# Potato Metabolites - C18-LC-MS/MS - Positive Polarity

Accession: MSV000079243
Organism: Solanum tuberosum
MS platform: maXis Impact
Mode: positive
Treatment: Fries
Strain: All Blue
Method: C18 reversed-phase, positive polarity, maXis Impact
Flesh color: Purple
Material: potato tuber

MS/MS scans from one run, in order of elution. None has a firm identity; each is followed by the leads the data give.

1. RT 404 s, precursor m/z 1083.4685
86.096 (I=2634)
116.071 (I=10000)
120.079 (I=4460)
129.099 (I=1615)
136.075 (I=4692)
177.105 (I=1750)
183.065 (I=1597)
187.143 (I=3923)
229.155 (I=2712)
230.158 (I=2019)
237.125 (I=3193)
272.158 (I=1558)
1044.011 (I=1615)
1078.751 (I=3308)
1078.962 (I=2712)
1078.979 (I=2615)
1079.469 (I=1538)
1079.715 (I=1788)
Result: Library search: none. No confident formula. Small ions: 116.071 C5H10NO2+, 86.096 C5H12N+. Possible markers: 86.096 (leucine or isoleucine immonium).

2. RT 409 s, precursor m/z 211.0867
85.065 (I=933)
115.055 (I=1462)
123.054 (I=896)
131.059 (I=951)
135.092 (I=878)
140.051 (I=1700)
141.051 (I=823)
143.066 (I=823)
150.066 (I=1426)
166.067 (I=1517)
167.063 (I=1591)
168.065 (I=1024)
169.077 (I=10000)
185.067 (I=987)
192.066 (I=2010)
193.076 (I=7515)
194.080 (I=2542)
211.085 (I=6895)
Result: [M+H]+ of C13H10N2O, probably 1-acetyl beta carboline, CC(=O)c1nccc2c1[nH]c1ccccc12.
Candidates for C13H10N2O [M+H]+, with the chance of each: 1-acetyl beta carboline, CC(=O)c1nccc2c1[nH]c1ccccc12: 0.88; something else: 0.12
Peaks: 211.085 C13H11N2O+ (precursor); 193.076 C13H9N2+; 169.077 C11H9N2+; 140.051 C10H6N+; 131.059 C8H7N2+; 123.054 C6H7N2O+; 115.055 C9H7+

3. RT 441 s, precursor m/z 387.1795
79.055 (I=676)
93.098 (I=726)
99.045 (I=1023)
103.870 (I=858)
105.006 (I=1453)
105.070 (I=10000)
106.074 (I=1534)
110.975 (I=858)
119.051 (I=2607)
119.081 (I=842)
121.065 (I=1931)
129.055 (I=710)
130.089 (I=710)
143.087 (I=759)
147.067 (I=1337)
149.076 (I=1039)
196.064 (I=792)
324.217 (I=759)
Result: Likely formula C22H26O6 ([M+H]+, ion C22H27O6+).
Candidates for C22H26O6 [M+H]+, with the chance of each: Cc1ccc(C2OC3COC(c4ccc(C)cc4)OC3C(C(O)CO)O2)cc1: 0.41; Cc1cccc(C2OC3COC(c4cccc(C)c4)OC3C(C(O)CO)O2)c1: 0.08; Cc1ccc(C2OC3COC(c4ccccc4C)OC3C(C(O)CO)O2)cc1: 0.06; Cc1ccccc1C1OC2COC(c3ccccc3C)OC2C(C(O)CO)O1: 0.03; something else: 0.42
Peaks: 129.055 C6H9O3+; 121.065 C8H9O+; 105.070 C8H9+; 99.045 C5H7O2+; 79.055 C6H7+

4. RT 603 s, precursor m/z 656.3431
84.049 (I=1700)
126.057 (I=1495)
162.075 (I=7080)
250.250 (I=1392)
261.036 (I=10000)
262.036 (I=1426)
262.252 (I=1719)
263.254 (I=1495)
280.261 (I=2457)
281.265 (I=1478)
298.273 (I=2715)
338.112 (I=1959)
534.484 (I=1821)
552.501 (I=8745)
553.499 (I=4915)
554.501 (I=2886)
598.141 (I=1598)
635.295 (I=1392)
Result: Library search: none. No confident formula.

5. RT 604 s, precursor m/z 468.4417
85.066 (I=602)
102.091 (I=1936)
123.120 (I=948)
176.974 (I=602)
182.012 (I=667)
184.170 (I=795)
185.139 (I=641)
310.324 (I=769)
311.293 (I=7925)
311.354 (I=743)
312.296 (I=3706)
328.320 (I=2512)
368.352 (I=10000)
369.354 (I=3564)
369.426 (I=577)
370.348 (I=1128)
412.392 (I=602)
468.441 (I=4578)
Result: Tentatively CCCCCCCCCCCCCCCCCC(=O)OCCN1C(C)(C)CC(O)CC1(C)C or a related isomer (C29H57NO3, [M+H]+). Likely class: Fatty Acyls.
Candidates for C29H57NO3 [M+H]+, with the chance of each: CCCCCCCCCCCCCCCCCC(=O)OCCN1C(C)(C)CC(O)CC1(C)C: 0.58; something else: 0.42
Peaks: 468.441 C29H58NO3+ (precursor); 370.348 C26H44N+; 368.352 C23H46NO2+; 328.320 C20H42NO2+; 311.293 C20H39O2+; 184.170 C11H22NO+; 102.091 C5H12NO+; 85.066 C5H9O+

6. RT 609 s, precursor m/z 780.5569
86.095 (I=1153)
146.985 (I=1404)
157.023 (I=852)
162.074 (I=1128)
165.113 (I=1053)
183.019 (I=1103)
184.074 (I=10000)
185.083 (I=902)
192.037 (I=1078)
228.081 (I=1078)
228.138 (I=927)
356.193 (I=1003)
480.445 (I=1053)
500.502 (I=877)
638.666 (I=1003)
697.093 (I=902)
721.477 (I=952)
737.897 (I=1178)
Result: Likely formula C44H78NO8P ([M+H]+, ion C44H79NO8P+).
Peaks: 721.477 C41H70O8P+; 500.502 C31H66NO3+; 228.081 C17H10N+; 183.019 C8H8O3P+; 165.113 C7H17O4+; 146.985 C4H4O4P+; 86.095 C5H12N+

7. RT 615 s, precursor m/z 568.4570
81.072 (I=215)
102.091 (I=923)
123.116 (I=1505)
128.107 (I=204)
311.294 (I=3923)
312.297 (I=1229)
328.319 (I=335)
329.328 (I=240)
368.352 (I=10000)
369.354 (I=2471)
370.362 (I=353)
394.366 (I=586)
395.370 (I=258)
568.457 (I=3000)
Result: Likely formula C33H61NO6 ([M+H]+, ion C33H62NO6+).
Candidates for C33H61NO6 [M+H]+, with the chance of each: CCCCCCCCCCCCCCCCCC(=O)OCCN1C(C)(C)CC(OC(=O)CCC(=O)O)CC1(C)C (in silico): 0.21; something else: 0.79
Peaks: 568.457 C33H62NO6+ (precursor); 394.366 C25H48NO2+; 368.352 C23H46NO2+; 311.294 C20H39O2+; 123.116 C9H15+; 102.091 C5H12NO+

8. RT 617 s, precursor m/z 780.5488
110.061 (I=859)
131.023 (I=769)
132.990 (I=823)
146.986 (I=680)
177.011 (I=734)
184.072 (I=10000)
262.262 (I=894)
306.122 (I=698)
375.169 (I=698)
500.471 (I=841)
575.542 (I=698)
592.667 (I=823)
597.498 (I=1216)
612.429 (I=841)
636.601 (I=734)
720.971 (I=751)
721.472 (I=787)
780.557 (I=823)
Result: Likely formula C44H78NO8P ([M+H]+, ion C44H79NO8P+).
Peaks: 780.557 C44H79NO8P+ (precursor); 721.472 C41H70O8P+; 575.542 C38H71O3+; 375.169 C21H28O4P+; 184.072 C5H15NO4P+; 146.986 C4H4O4P+; 110.061 C6H8NO+

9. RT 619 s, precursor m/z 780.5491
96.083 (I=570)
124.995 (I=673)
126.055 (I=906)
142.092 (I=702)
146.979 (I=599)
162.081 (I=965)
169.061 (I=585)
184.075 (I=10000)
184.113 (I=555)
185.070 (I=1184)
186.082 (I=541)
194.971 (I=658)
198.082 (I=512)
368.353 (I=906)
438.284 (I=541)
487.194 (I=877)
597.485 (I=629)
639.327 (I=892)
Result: Likely formula C44H78NO8P ([M+H]+, ion C44H79NO8P+). Likely class: Glycerophospholipids.
Peaks: 368.353 C23H46NO2+; 184.113 C13H14N+; 169.061 C5H14O4P+; 126.055 C6H8NO2+

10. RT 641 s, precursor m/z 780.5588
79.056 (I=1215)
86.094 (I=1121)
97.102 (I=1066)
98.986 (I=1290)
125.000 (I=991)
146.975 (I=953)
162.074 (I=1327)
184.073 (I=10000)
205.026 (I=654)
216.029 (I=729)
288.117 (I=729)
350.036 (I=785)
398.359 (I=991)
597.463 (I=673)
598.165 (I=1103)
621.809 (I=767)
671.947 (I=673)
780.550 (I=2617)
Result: Probably PC 36:5, C44H78NO8P, as [M+H]+.
Peaks: 780.550 C44H79NO8P+ (precursor); 398.359 C24H48NO3+; 184.073 C5H15NO4P+; 125.000 C2H6O4P+; 97.102 C7H13+; 79.056 C6H7+

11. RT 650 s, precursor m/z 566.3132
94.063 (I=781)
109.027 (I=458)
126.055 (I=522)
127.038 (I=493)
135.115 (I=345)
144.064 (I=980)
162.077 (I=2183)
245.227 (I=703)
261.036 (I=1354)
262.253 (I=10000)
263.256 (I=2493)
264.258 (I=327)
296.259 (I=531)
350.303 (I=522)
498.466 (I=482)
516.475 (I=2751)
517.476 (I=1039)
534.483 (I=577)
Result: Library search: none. Ranked ion formulas (unconfirmed): C28H49NNaO7S+ 0.08.

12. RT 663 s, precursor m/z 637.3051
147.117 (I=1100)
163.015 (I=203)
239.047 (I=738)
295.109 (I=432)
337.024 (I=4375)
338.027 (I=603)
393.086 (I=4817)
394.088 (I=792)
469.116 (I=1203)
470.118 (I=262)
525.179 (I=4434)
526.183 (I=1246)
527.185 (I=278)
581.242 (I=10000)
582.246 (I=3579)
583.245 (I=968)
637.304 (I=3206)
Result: Tentative composition C33H51O8P2+.
Peaks: 637.304 C33H51O8P2+ (precursor); 581.242 C29H43O8P2+; 525.179 C25H35O8P2+; 469.116 C21H27O8P2+; 393.086 C15H23O8P2+; 147.117 C11H15+

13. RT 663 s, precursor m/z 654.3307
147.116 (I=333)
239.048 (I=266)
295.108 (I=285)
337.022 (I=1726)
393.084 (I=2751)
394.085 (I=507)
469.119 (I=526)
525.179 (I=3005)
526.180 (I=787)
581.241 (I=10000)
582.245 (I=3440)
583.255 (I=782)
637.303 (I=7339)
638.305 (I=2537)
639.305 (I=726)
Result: Tentative composition C33H54NO8P2+. The call may need more than this one scan.
Peaks: 637.303 C33H51O8P2+; 583.255 C29H45O8P2+; 581.241 C29H43O8P2+; 525.179 C25H35O8P2+; 469.119 C21H27O8P2+; 393.084 C15H23O8P2+

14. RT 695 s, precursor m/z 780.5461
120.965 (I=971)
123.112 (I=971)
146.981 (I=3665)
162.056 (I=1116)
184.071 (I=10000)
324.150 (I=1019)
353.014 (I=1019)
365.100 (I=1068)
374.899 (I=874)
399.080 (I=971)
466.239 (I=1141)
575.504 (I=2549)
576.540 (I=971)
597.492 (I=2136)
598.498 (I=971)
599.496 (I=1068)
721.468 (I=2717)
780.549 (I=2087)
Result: Probably PC 36:5, C44H78NO8P, as [M+H]+. This scan alone may not settle the call.
Peaks: 780.549 C44H79NO8P+ (precursor); 597.492 C39H65O4+; 575.504 C37H67O4+; 184.071 C5H15NO4P+; 162.056 C9H8NO2+

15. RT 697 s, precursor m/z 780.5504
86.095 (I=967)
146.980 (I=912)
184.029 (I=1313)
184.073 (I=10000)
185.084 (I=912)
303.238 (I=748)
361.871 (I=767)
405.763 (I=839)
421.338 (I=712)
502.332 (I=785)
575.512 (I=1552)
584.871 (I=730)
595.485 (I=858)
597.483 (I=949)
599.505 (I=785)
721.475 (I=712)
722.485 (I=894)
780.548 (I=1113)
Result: Probably PC 36:5, C44H78NO8P, as [M+H]+.
Peaks: 721.475 C41H70O8P+; 599.505 C39H67O4+; 184.073 C5H15NO4P+; 86.095 C5H12N+

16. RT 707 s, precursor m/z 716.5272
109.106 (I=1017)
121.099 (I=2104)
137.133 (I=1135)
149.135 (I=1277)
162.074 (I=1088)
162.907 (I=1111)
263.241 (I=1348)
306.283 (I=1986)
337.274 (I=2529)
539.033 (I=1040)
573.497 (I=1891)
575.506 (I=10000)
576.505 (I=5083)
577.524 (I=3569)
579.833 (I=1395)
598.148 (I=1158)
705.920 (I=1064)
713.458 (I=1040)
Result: Probably PE 34:2, C39H74NO8P, as [M+H]+.
Peaks: 576.505 C33H71NO4P+; 575.506 C37H67O4+; 573.497 C34H70O4P+; 337.274 C21H37O3+; 137.133 C10H17+

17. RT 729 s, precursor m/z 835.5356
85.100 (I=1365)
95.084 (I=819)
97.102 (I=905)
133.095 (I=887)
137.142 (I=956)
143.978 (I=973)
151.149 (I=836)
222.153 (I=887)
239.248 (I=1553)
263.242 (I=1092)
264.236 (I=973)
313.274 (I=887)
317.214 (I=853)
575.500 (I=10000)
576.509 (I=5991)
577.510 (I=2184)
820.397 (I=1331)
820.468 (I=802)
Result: Probably PI 34:2, C43H79O13P, as [M+H]+.
Peaks: 575.500 C37H67O4+; 313.274 C19H37O3+; 151.149 C11H19+; 97.102 C7H13+; 95.084 C7H11+; 85.100 C6H13+

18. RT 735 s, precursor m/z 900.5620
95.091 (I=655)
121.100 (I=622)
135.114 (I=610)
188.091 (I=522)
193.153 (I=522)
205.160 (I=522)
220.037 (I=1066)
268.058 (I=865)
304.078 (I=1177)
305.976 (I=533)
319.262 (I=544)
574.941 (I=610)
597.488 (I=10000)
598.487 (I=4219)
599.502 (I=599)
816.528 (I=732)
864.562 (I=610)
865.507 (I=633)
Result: Tentative composition C47H83NO13P+.
Peaks: 599.502 C39H67O4+; 319.262 C21H35O2+; 205.160 C14H21O+; 188.091 C8H14NO4+; 121.100 C9H13+

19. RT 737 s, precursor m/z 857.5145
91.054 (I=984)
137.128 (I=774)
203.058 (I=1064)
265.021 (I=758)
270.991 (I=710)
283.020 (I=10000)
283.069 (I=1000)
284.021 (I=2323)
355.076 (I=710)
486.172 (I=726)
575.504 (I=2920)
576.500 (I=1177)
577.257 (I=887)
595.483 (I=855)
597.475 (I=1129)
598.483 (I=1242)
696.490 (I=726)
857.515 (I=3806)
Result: Likely formula C43H79O13P ([M+Na]+, ion C43H79NaO13P+).
Peaks: 857.515 C43H79NaO13P+ (precursor); 91.054 C7H7+

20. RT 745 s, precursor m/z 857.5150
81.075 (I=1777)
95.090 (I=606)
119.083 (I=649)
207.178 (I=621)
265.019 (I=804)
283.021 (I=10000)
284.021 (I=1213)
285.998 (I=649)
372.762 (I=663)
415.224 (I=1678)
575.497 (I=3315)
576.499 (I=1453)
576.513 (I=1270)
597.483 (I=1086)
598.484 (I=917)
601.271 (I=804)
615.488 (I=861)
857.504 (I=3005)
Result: Probably PI 34:2, C43H79O13P, as [M+Na]+.
Peaks: 857.504 C43H79NaO13P+ (precursor); 601.271 C27H47NaO11P+

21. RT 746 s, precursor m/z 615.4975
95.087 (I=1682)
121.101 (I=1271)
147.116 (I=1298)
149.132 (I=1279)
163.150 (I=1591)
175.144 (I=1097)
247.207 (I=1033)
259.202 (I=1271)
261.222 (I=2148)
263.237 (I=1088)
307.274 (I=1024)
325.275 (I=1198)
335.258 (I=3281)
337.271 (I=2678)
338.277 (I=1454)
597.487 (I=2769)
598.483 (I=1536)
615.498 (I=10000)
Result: Likely formula C39H66O5 ([M+H]+, ion C39H67O5+).
Peaks: 615.498 C39H67O5+ (precursor); 597.487 C39H65O4+; 337.271 C21H37O3+; 335.258 C21H35O3+; 325.275 C20H37O3+; 263.237 C18H31O+; 261.222 C18H29O+; 247.207 C17H27O+; 149.132 C11H17+; 147.116 C11H15+; 121.101 C9H13+; 95.087 C7H11+

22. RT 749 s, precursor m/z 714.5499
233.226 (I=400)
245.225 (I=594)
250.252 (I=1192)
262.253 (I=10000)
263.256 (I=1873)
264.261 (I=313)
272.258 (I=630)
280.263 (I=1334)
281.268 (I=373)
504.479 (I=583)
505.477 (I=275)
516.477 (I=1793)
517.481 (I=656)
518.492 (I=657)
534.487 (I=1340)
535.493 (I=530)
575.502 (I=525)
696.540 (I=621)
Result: Tentatively the lipid HexCer 34:2;O3 (C40H75NO9, [M+H]+).
Peaks: 696.540 C40H74NO8+; 575.502 C37H67O4+; 534.487 C34H64NO3+; 518.492 C34H64NO2+; 516.477 C34H62NO2+; 504.479 C33H62NO2+; 280.263 C18H34NO+; 272.258 C16H34NO2+; 262.253 C18H32N+; 250.252 C17H32N+; 245.225 C18H29+; 233.226 C17H29+

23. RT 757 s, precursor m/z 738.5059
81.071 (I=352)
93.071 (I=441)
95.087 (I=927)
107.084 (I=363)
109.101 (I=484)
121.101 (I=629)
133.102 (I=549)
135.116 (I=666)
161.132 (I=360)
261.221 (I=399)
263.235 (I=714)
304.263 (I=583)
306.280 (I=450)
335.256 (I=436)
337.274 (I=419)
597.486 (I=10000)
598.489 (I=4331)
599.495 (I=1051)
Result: Probably PE 34:2, C39H74NO8P, as [M+Na]+. Another ion of the same compound would help confirm this.
Peaks: 306.280 C20H36NO+; 133.102 C10H13+; 121.101 C9H13+; 109.101 C8H13+; 95.087 C7H11+; 93.071 C7H9+

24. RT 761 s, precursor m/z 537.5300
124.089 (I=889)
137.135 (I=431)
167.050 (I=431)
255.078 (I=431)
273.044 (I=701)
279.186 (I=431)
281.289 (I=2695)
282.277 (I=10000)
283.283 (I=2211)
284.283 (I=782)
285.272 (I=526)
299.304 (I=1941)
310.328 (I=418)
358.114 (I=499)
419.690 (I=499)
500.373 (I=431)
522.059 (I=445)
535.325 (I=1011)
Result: [M+H]+ of C34H68N2O2; probably N-[2-(hexadecanoylamino)ethyl]hexadecanamide, CCCCCCCCCCCCCCCC(=O)NCCNC(=O)CCCCCCCCCCCCCCC or a near isomer.
Candidates for C34H68N2O2 [M+H]+, with the chance of each: N-[2-(hexadecanoylamino)ethyl]hexadecanamide, CCCCCCCCCCCCCCCC(=O)NCCNC(=O)CCCCCCCCCCCCCCC: 0.71; something else: 0.29
Peaks: 299.304 C18H39N2O+; 282.277 C18H36NO+

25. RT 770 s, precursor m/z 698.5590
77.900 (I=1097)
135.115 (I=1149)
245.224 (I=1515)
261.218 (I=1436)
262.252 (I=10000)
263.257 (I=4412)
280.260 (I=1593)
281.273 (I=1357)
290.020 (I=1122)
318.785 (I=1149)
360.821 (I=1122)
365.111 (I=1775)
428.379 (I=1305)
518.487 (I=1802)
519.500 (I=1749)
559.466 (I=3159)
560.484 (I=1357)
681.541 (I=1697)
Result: Probably HexCer 34:2;O2, C40H75NO8, as [M+H]+.
